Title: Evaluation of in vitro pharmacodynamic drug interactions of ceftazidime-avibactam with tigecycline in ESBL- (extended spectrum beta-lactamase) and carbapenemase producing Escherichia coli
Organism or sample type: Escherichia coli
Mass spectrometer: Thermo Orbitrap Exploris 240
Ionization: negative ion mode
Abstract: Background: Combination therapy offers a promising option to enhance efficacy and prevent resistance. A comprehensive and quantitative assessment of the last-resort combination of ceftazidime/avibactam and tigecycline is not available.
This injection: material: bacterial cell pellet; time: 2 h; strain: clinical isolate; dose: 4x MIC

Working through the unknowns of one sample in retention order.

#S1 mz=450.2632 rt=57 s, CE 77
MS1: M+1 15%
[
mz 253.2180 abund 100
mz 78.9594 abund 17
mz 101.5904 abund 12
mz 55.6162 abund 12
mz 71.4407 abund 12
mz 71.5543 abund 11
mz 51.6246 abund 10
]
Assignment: Ion formula C21H41NO7P-; adduct and structure open. May be an in-source fragment.
Fragment ions: 78.9594 O3P-; 253.2180 C16H29O2-

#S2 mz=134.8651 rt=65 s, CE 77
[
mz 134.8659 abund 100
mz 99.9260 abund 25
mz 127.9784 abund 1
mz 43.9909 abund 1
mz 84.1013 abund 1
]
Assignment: Reads as inorganic or metal-containing ion. The spectrum may be mixed.

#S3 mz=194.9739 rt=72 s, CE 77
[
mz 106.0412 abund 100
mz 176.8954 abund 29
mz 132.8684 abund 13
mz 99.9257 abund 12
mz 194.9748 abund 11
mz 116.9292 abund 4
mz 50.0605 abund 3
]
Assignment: Reads as inorganic or metal-containing ion. This scan alone may not settle the call. The spectrum may be mixed.

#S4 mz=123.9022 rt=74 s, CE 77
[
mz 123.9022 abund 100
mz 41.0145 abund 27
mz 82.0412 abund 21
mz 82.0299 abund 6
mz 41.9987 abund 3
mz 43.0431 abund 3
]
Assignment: No confident match or formula. The spectrum may be mixed.

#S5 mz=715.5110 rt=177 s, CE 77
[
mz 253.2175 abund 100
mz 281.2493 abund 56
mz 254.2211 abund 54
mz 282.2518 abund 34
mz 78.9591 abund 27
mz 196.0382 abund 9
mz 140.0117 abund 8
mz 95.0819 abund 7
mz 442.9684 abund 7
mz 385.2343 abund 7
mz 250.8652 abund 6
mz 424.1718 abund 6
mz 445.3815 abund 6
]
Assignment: [M-H]- of PE 34:2, C39H74NO8P. The selected precursor is its M+1 isotope peak.

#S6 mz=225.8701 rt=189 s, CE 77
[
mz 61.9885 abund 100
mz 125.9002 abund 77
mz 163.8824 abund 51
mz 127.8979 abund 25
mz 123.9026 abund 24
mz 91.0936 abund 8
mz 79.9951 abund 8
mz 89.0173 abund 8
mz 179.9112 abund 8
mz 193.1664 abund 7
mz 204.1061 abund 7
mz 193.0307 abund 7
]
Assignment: Reads as inorganic or metal-containing ion. The spectrum may be mixed.

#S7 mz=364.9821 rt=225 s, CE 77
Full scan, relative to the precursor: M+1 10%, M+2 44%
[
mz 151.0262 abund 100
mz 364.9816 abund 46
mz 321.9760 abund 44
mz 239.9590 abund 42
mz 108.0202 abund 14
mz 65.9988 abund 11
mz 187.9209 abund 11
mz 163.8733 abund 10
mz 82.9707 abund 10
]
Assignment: Precursor loses HNCO to 321.9760.

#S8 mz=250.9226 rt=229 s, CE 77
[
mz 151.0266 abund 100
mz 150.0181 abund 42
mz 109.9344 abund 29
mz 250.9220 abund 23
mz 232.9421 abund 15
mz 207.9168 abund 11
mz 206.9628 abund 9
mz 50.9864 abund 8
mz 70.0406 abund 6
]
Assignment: No confident match or formula. The spectrum may be mixed.

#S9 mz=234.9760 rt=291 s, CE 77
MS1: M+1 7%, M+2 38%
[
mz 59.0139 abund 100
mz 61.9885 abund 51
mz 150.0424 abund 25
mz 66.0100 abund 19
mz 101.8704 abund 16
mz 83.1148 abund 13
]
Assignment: Ranked ion formulas (unconfirmed): C6H4ClN2O6- (50% of fragment height).

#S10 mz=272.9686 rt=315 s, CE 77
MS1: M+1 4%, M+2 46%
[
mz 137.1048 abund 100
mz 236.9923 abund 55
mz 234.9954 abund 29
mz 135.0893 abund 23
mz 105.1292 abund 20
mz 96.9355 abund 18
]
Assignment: Precursor loses HCl to 236.9923, C6H8O6 to 96.9355.

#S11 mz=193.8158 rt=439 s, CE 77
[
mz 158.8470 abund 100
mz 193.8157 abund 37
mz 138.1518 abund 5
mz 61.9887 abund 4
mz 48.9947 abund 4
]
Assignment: Reads as inorganic or metal-containing ion.

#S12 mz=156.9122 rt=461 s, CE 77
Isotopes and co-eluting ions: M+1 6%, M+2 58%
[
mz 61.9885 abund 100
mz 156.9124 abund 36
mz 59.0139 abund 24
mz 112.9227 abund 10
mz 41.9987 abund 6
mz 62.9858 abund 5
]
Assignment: Precursor loses CO2 to 112.9227.

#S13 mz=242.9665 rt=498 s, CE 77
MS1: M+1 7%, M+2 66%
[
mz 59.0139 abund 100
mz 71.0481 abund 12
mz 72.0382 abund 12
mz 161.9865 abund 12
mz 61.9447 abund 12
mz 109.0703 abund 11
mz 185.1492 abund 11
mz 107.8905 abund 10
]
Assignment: Ranked ion formulas (unconfirmed): C5H8ClN2O3S2- (30% of fragment height).

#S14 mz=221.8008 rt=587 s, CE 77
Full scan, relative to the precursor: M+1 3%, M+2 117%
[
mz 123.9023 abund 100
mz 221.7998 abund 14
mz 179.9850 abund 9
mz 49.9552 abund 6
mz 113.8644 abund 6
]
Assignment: Reads as inorganic or metal-containing ion.

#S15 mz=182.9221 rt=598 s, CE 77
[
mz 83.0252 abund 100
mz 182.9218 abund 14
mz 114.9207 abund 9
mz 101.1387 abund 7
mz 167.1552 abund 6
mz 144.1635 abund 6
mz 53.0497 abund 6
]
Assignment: Unassigned.

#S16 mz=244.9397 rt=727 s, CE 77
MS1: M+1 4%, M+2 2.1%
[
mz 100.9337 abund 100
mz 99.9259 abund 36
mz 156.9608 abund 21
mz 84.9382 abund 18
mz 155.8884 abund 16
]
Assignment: Reads as inorganic or metal-containing ion.

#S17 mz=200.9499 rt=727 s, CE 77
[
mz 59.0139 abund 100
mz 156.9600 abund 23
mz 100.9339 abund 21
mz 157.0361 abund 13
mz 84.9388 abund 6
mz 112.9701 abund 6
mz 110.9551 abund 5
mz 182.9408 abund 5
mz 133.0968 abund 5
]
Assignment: Not annotated. The spectrum may be mixed.

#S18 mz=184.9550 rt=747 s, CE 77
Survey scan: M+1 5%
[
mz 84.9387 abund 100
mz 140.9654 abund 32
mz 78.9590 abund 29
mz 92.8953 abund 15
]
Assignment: Reads as inorganic or metal-containing ion.

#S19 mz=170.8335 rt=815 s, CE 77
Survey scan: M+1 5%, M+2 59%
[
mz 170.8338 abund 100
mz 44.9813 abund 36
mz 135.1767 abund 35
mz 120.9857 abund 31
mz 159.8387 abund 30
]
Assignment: Reads as inorganic or metal-containing ion.

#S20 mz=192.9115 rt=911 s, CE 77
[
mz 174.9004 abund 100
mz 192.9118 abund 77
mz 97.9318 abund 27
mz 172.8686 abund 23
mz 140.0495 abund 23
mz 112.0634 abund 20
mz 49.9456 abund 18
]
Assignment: Reads as inorganic or metal-containing ion.

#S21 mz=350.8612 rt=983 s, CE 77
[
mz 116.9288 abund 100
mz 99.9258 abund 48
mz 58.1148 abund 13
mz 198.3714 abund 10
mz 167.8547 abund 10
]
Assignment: Reads as inorganic or metal-containing ion. This scan alone may not settle the call.

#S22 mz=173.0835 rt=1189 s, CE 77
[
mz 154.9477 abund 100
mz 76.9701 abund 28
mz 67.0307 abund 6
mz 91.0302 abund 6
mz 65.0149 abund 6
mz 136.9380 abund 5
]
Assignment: Unassigned. The spectrum may be mixed.
